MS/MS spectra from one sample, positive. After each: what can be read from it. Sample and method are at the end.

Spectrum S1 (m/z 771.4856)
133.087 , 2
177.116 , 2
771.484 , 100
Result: C39H72NaO13+; most likely C39H72O13 as [M+Na]+. No structure assigned. Another ion of the same compound would help confirm this. (p = 0.74). Observed at 8.3 min.

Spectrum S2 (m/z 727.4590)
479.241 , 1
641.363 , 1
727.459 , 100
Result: The ion is C37H68NaO12+. Another ion of the same compound would help confirm this. Observed at 8.2 min.

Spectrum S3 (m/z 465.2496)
365.142 , 9
383.155 , 10
385.292 , 100 (C20H42NaO5+ (SO3 lost))
386.294 , 39
401.165 , 11
419.177 , 13
460.166 , 5
Result: [M+Na]+ of C20H42O8S; a weak lead is CCCCCCCCCCCCOCCOCCOCCOCCOS(=O)(=O)O or something close to it. (p = 0.66). Observed at 7.9 min.
Ranked candidates for C20H42O8S [M+Na]+: 0.66 CCCCCCCCCCCCOCCOCCOCCOCCOS(=O)(=O)O; 0.34 something else

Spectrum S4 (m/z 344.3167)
95.082 , 7
106.087 , 100 (C4H12NO2+)
107.089 , 5
282.288 , 8
283.263 , 89 (C18H35O2+ (C2H7NO lost))
284.266 , 20
326.305 , 38 (C20H40NO2+ (H2O lost))
327.311 , 7
342.272 , 8
344.319 , 6 (C20H42NO3+ (precursor))
Result: Likely N,N-bis(2-hydroxyethyl)hexadecanamide, CCCCCCCCCCCCCCCC(=O)N(CCO)CCO or a close isomer (C20H41NO3, [M+H]+). Class: Fatty Acyls. (p = 0.75). Observed at 8.7 min.
Ranked candidates for C20H41NO3 [M+H]+: 0.75 N,N-bis(2-hydroxyethyl)hexadecanamide, CCCCCCCCCCCCCCCC(=O)N(CCO)CCO; 0.25 something else

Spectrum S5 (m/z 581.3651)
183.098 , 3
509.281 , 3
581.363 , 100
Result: The ion is C30H54NaO9+. Another ion of the same compound would help confirm this. Observed at 7.9 min.

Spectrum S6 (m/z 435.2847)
93.045 , 4 (C5H5N2+)
95.060 , 5 (C5H7N2+)
97.101 , 6 (C7H13+)
121.040 , 29 (C6H5N2O+)
125.095 , 11 (C8H13O+)
139.050 , 100 (C6H7N2O2+)
140.052 , 9
171.104 , 5
417.272 , 16 (C24H37N2O4+ (H2O lost))
435.285 , 47 (C24H39N2O5+ (precursor))
Result: C24H39N2O5+; most likely C24H38N2O5 as [M+H]+. No structure assigned. (p = 0.83). Observed at 6.3 min.
Ranked candidates for C24H38N2O5 [M+H]+: 0.11 O=C(O)CCCCCCCCCCCCCCCCC(=O)Nc1ncccc1C(=O)O (in silico); 0.89 something else

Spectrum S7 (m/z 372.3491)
283.263 , 100 (C18H35O2+ (C4H11NO lost))
284.267 , 21
285.271 , 3
310.310 , 57 (C20H40NO+ (C2H6O2 lost))
311.314 , 15
312.314 , 2
313.273 , 2
354.335 , 15 (C22H44NO2+ (H2O lost))
355.338 , 2
372.348 , 9 (C22H46NO3+ (precursor))
Result: C22H46NO3+; most likely C22H45NO3 as [M+H]+. No structure assigned. (p = 0.82). Observed at 8.2 min.
Ranked candidates for C22H46NO3 [M]+: 0.11 2-hexadecanoyloxyethyl-(2-hydroxyethyl)-dimethylazanium, CCCCCCCCCCCCCCCC(=O)OCC[N+](C)(C)CCO; 0.89 something else

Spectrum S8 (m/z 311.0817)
108.045 , 42 (C6H6NO+)
154.061 , 18 (C6H8N3O2+ from *Nc1cc(OC)nc(OC)n1)
155.068 , 13
156.011 , 27 (C6H6NO2S+ from *S(=O)(=O)c1ccc(N)cc1)
156.077 , 100 (C6H10N3O2+ from *Nc1cc(OC)nc(OC)n1)
157.081 , 8
173.059 , 11
218.023 , 10 (C6H8N3O4S+ from *S(=O)(=O)Nc1cc(OC)nc(OC)n1)
245.105 , 18 (C12H13N4O2+ (H2O2S lost))
311.081 , 20 (C12H15N4O4S+ (precursor))
Result: [M+H]+ of C12H14N4O4S, probably Sulfadimethoxine, COc1cc(NS(=O)(=O)c2ccc(N)cc2)nc(OC)n1. (p = 0.78). Observed at 4.6 min.
Ranked candidates for C12H14N4O4S [M+H]+: 0.78 Sulfadimethoxine, COc1cc(NS(=O)(=O)c2ccc(N)cc2)nc(OC)n1; 0.09 sulphamoprine, COc1cc(OC)nc(NS(=O)(=O)c2ccc(N)cc2)n1; 0.05 Sulfadoxine, COc1ncnc(NS(=O)(=O)c2ccc(N)cc2)c1OC; 0.08 something else

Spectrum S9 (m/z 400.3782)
311.294 , 100 (C20H39O2+ (C4H11NO lost))
312.298 , 20
313.299 , 4
341.305 , 3
400.378 , 11 (C24H50NO3+ (precursor))
Result: [M]+ of C24H50NO3; a weak lead is 2-hydroxyethyl-dimethyl-(2-octadecanoyloxyethyl)azanium, CCCCCCCCCCCCCCCCCC(=O)OCC[N+](C)(C)CCO or something close to it. (p = 0.59). Observed at 9.0 min.
Ranked candidates for C24H50NO3 [M]+: 0.59 2-hydroxyethyl-dimethyl-(2-octadecanoyloxyethyl)azanium, CCCCCCCCCCCCCCCCCC(=O)OCC[N+](C)(C)CCO; 0.41 something else

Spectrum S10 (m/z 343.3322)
255.230 , 1
282.279 , 100 (C18H36NO+ (C2H7NO lost))
283.281 , 17
284.285 , 2
326.304 , 15 (C20H40NO2+ (NH3 lost))
327.312 , 2
343.331 , 2 (C20H43N2O2+ (precursor))
Result: C20H43N2O2+; most likely C20H42N2O2 as [M+H]+. No structure assigned. (p = 0.99). Observed at 7.4 min.
Ranked candidates for C20H42N2O2 [M+H]+: 0.30 N-[2-(2-hydroxyethylamino)ethyl]hexadecanamide, CCCCCCCCCCCCCCCC(=O)NCCNCCO; 0.09 CCCCCCCCCCCCCCCC(=O)N(CCN)CCO (in silico); 0.61 something else

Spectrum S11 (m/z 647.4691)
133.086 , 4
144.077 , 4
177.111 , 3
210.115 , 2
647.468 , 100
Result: C33H68NaO10+; most likely C33H68O10 as [M+Na]+. No structure assigned. A better scan would help confirm this. (p = 0.71). Observed at 9.9 min.
Ranked candidates for C33H68O10 [M+Na]+: 0.15 CCCCCCCCCCCCCCCOCCOCCOCCOCCOCCOCCOCCOCCOCCO; 0.06 CCCCCCCCCCCCOCC(C)OCC(C)OCC(C)OCCOCCOCCOCCOCCOCCO; 0.05 CCCCCCCCCCCCCOCCOCCOCCOCCOCCOCCOCCOCCOCCOCC; 0.74 something else

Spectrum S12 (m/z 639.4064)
287.147 , 4 (C14H23O6+)
636.429 , 4
639.406 , 100 (C35H59O10+ (precursor))
Result: Best ion formula, uncertain: C35H59O10+. A better scan would help confirm this. (p = 0.82). Observed at 8.2 min.
Ranked candidates for C35H58O10 [M+H]+: 0.29 CCCCCCC1C(=O)OC(C)C(O)C=CC=CC=CC=CC=C(C)C(O)CC(O)CC(O)CC(O)CC(O)CC(O)CC1O; 0.71 something else

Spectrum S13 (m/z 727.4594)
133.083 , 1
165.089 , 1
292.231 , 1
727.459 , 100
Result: Best ion formula, uncertain: C37H68NaO12+. Another ion of the same compound would help confirm this. Observed at 8.3 min.

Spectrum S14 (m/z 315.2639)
95.086 , 5 (C7H11+)
155.144 , 22 (C10H19O+)
156.144 , 3
212.201 , 100 (C13H26NO+)
213.204 , 15
Result: Tentatively 2-[3-(decanoylamino)propyl-dimethylazaniumyl]acetate, CCCCCCCCCC(=O)NCCC[N+](C)(C)CC(=O)[O-] (C17H34N2O3, [M+H]+). (p = 0.54). Observed at 5.3 min.
Ranked candidates for C17H34N2O3 [M+H]+: 0.54 2-[3-(decanoylamino)propyl-dimethylazaniumyl]acetate, CCCCCCCCCC(=O)NCCC[N+](C)(C)CC(=O)[O-]; 0.46 something else

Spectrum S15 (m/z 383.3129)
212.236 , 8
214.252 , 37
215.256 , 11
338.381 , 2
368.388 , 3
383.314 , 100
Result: No confident match or formula. Observed at 10.1 min.

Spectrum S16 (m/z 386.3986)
134.117 , 5 (C6H16NO2+)
298.348 , 3 (C20H44N+ (C4H8O2 lost))
386.398 , 100 (C24H52NO2+ (precursor))
Result: C24H52NO2+; most likely C24H52NO2 as [M]+. No structure assigned. A better scan would help confirm this. (p = 0.75). Observed at 8.7 min.
Ranked candidates for C24H52NO2 [M]+: 0.12 2-(2-hydroxyethoxy)ethyl-dimethyl-octadecylazanium, CCCCCCCCCCCCCCCCCC[N+](C)(C)CCOCCO; 0.04 CCCCCCCCCCCCCCCCCC[N+](C)(C)CCC(O)CO (in silico); 0.84 something else

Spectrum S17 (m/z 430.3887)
282.280 , 1
311.228 , 2
311.294 , 100 (C20H39O2+)
312.298 , 20
313.299 , 3
430.388 , 11 (C25H52NO4+ (precursor))
Result: [M]+ of C25H52NO4; a weak lead is bis(2-hydroxyethyl)-methyl-(2-octadecanoyloxyethyl)azanium, CCCCCCCCCCCCCCCCCC(=O)OCC[N+](C)(CCO)CCO or something close to it. (p = 0.62). Observed at 8.8 min.
Ranked candidates: 0.62 bis(2-hydroxyethyl)-methyl-(2-octadecanoyloxyethyl)azanium, CCCCCCCCCCCCCCCCCC(=O)OCC[N+](C)(CCO)CCO as [M]+; 0.04 2-(2-prop-2-enoxyethoxy)ethyl octadecanoate, C=CCOCCOCCOC(=O)CCCCCCCCCCCCCCCCC as [M+NH4]+; 0.03 2-[2-[2-(methylamino)ethoxy]ethoxy]ethyl octadecanoate, CCCCCCCCCCCCCCCCCC(=O)OCCOCCOCCNC as [M+H]+; 0.31 something else

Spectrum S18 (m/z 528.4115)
133.087 , 100
134.091 , 12
177.112 , 61
185.189 , 16 (C12H25O+)
221.137 , 8 (C10H21O5+)
229.217 , 23 (C14H29O2+)
273.241 , 16 (C16H33O3+)
371.229 , 13 (C16H35O9+)
511.385 , 13 (C26H55O9+ (NH3 lost))
512.384 , 10 (C25H54NO9+ (CH4 lost))
Result: [M+NH4]+ of C26H54O9; a weak lead is CCCCCCCCCCOCCOCCOCCOCCOCCOCCOCCOCCO or something close to it. (p = 0.51). Observed at 7.6 min.
Ranked candidates for C26H54O9 [M+NH4]+: 0.51 CCCCCCCCCCOCCOCCOCCOCCOCCOCCOCCOCCO; 0.04 CC(C)CCCCCCCOCCOCCOCCOCCOCCOCCOCCOCCO; 0.45 something else

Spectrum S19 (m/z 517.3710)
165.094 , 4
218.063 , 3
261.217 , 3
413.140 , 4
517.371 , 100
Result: Best ion formula, uncertain: C26H54NaO8+. Another ion of the same compound would help confirm this. Observed at 8.6 min.

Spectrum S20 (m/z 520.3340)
133.087 , 100
134.090 , 7
175.098 , 13 (C8H15O4+)
177.112 , 66
178.112 , 8
221.141 , 13
309.188 , 7
503.308 , 25 (C22H47O12+ (NH3 lost))
504.308 , 9
505.311 , 9
Result: [M+NH4]+ of C22H46O12, probably undecaethylene glycol, OCCOCCOCCOCCOCCOCCOCCOCCOCCOCCOCCO. A better scan would help confirm this. (p = 0.80). Observed at 3.7 min.
Ranked candidates for C22H46O12 [M+NH4]+: 0.80 undecaethylene glycol, OCCOCCOCCOCCOCCOCCOCCOCCOCCOCCOCCO; 0.20 something else

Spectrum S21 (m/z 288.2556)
95.085 , 6 (C7H11+)
106.087 , 100 (C4H12NO2+)
107.090 , 8
109.101 , 3
226.217 , 6 (C14H28NO+ (C2H6O2 lost))
227.201 , 84 (C14H27O2+ (C2H7NO lost))
228.203 , 12
270.242 , 32 (C16H32NO2+ (H2O lost))
271.246 , 7
288.252 , 4 (C16H34NO3+ (precursor))
Result: Likely Lauryl diethanolamide, CCCCCCCCCCCC(=O)N(CCO)CCO or a close isomer (C16H33NO3, [M+H]+). Class: Fatty Acyls. (p = 0.84). Observed at 6.8 min.
Ranked candidates for C16H33NO3 [M+H]+: 0.84 Lauryl diethanolamide, CCCCCCCCCCCC(=O)N(CCO)CCO; 0.16 something else

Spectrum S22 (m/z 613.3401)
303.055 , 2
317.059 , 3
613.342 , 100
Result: The ion is C26H54NaO14+. Another ion of the same compound would help confirm this. Observed at 3.9 min.

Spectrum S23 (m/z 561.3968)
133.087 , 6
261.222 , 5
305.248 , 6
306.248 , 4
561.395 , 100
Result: Best ion formula, uncertain: C28H58NaO9+. Another ion of the same compound would help confirm this. (p = 0.68). Observed at 8.6 min.

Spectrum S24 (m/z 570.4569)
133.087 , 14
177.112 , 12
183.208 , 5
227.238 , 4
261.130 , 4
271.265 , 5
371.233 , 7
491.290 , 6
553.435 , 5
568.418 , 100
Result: C29H64NO9+; most likely C29H60O9 as [M+NH4]+. No structure assigned. Some main peaks are unassigned, so the spectrum may be mixed. Observed at 9.0 min.

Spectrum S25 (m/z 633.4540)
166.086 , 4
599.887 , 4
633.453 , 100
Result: The ion is C32H66NaO10+. Another ion of the same compound would help confirm this. Observed at 9.5 min.

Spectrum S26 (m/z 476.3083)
131.071 , 7 (C6H11O3+)
133.086 , 100
134.091 , 10
177.112 , 39
178.116 , 8
221.138 , 9 (C10H21O5+ from *CCOCCOCCOCCOCCO)
265.162 , 9
415.252 , 8 (C18H39O10+ from *OCCOCCOCCOCCOCCOCCOCCOCCOCCO)
459.278 , 23 (C20H43O11+ (NH3 lost))
460.282 , 5
Result: [M+NH4]+ of C20H42O11, probably decaethylene glycol, OCCOCCOCCOCCOCCOCCOCCOCCOCCOCCO. (p = 0.87). Observed at 3.5 min.
Ranked candidates for C20H42O11 [M+NH4]+: 0.87 decaethylene glycol, OCCOCCOCCOCCOCCOCCOCCOCCOCCOCCO; 0.13 something else

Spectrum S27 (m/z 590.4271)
121.065 , 31 (C8H9O+)
133.085 , 58
147.080 , 22 (C10H11O+)
165.090 , 33 (C10H13O2+)
177.113 , 35
247.206 , 89 (C17H27O+)
291.232 , 100 (C19H31O2+)
292.233 , 20
447.262 , 24 (C22H39O9+)
573.398 , 21 (C31H57O9+ (NH3 lost))
Result: [M+NH4]+ of C31H56O9; a weak lead is CCCCCCCCCc1ccc(OCCOCCOCCOCCOCCOCCOCCOCCO)cc1 or something close to it. (p = 0.52). Observed at 8.3 min.
Ranked candidates for C31H56O9 [M+NH4]+: 0.19 CCCCCCC(C)(C)c1ccc(OCCOCCOCCOCCOCCOCCOCCOCCO)cc1; 0.19 CCCCCCCCCc1ccc(OCCOCCOCCOCCOCCOCCOCCOCCO)cc1; 0.62 something else

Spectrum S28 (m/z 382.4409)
212.237 , 1 (C14H30N+)
214.253 , 16 (C14H32N+)
215.256 , 3
382.441 , 100 (C26H56N+ (precursor))
Result: [M]+ of C26H56N; a weak lead is Didodecyl-dimethylammonium, CCCCCCCCCCCC[N+](C)(C)CCCCCCCCCCCC or something close to it. (p = 0.53). Observed at 10.2 min.
Ranked candidates for C26H56N [M]+: 0.46 Didodecyl-dimethylammonium, CCCCCCCCCCCC[N+](C)(C)CCCCCCCCCCCC; 0.54 something else

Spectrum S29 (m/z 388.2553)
133.086 , 100
174.111 , 8 (C8H16NO3+)
175.097 , 11 (C8H15O4+)
177.112 , 69
178.117 , 11
205.090 , 37
221.141 , 12
223.154 , 8 (C10H23O5+ from *CCOCCOCCOCCOCCO)
327.202 , 17 (C14H31O8+ from *OCCOCCOCCOCCOCCOCCOCCO)
371.225 , 36 (C16H35O9+ (NH3 lost))
Result: [M+NH4]+ of C16H34O9, probably Octaethylene glycol, OCCOCCOCCOCCOCCOCCOCCOCCO. (p = 0.88). Observed at 3.2 min.
Ranked candidates for C16H34O9 [M+NH4]+: 0.88 Octaethylene glycol, OCCOCCOCCOCCOCCOCCOCCOCCO; 0.12 something else

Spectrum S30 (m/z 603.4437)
133.086 , 8
144.078 , 3
161.118 , 2 (C8H17O3+)
166.089 , 4
177.113 , 5
221.136 , 2
333.189 , 2 (C14H30NaO7+)
377.209 , 2
529.356 , 2
603.443 , 100 (C31H64NaO9+ (precursor))
Result: C31H64NaO9+; most likely C31H64O9 as [M+Na]+. No structure assigned. (p = 0.77). Observed at 9.9 min.
Ranked candidates for C31H64O9 [M+Na]+: 0.28 CCCCCCCCCCCCCCCOCCOCCOCCOCCOCCOCCOCCOCCO; 0.16 CCCCCCCCCCCCCOCCOCCOCCOCCOCCOCCOCCOCCOCC; 0.04 CCCCCCCCCCCCOCC(C)OCC(C)OCC(C)OCCOCCOCCOCCOCCO; 0.52 something else

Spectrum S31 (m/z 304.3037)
91.055 , 27 (C7H7+)
92.058 , 2
212.238 , 100 (C14H30N+ (C7H8 lost))
213.241 , 12
214.243 , 1
304.302 , 62 (C21H38N+ (precursor))
Result: Best ion formula, uncertain: C21H38N+. (p = 0.79). Observed at 7.5 min.

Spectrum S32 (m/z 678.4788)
121.065 , 16 (C8H9O+)
133.086 , 65
177.111 , 36
247.205 , 68 (C17H27O+)
273.221 , 18 (C19H29O+)
291.231 , 100 (C19H31O2+)
292.235 , 27
335.258 , 19 (C21H35O3+)
661.450 , 31 (C35H65O11+ (NH3 lost))
678.478 , 32 (C35H68NO11+ (precursor))
Result: [M+NH4]+ of C35H64O11; a weak lead is CCCCCCCCCc1ccc(OCCOCCOCCOCCOCCOCCOCCOCCOCCOCCO)cc1 or something close to it. (p = 0.50). Observed at 8.3 min.
Ranked candidates for C35H64O11 [M+NH4]+: 0.27 CCCCCCCCCc1ccc(OCCOCCOCCOCCOCCOCCOCCOCCOCCOCCO)cc1; 0.16 CCCCCCC(C)(C)c1ccc(OCCOCCOCCOCCOCCOCCOCCOCCOCCOCCO)cc1; 0.04 CC(C)CC(C)CC(C)c1ccc(OCCOCCOCCOCCOCCOCCOCCOCCOCCOCCO)cc1; 0.53 something else

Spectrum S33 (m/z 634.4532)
121.065 , 24 (C8H9O+)
133.086 , 61
165.091 , 22 (C10H13O2+)
177.112 , 49
247.205 , 78 (C17H27O+)
248.207 , 22
291.233 , 100 (C19H31O2+)
292.234 , 23
617.424 , 29 (C33H61O10+ (NH3 lost))
634.450 , 21 (C33H64NO10+ (precursor))
Result: Tentatively Nonoxynol-9, CCCCCCCCCc1ccc(OCCOCCOCCOCCOCCOCCOCCOCCOCCO)cc1 (C33H60O10, [M+NH4]+). Class: Phenol ethers. (p = 0.53). Observed at 8.3 min.
Ranked candidates for C33H60O10 [M+NH4]+: 0.53 Nonoxynol-9, CCCCCCCCCc1ccc(OCCOCCOCCOCCOCCOCCOCCOCCOCCO)cc1; 0.07 CCC(C)CCC(CC)c1ccc(OCCOCCOCCOCCOCCOCCOCCOCCOCCO)cc1; 0.06 CCC(C)CC(C)(CC)c1ccc(OCCOCCOCCOCCOCCOCCOCCOCCOCCO)cc1; 0.05 CCCCCCC(C)(C)c1ccc(OCCOCCOCCOCCOCCOCCOCCOCCOCCO)cc1; 0.29 something else

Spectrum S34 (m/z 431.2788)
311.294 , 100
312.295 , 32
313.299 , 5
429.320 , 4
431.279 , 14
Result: The ion is C26H39O5+. A better scan would help confirm this. Observed at 8.9 min.

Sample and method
Source given for the study: Homo sapiens
Mass spectrometer: maXis
Health: asthma
Material: child mattress dust
Title: Mattress Dust
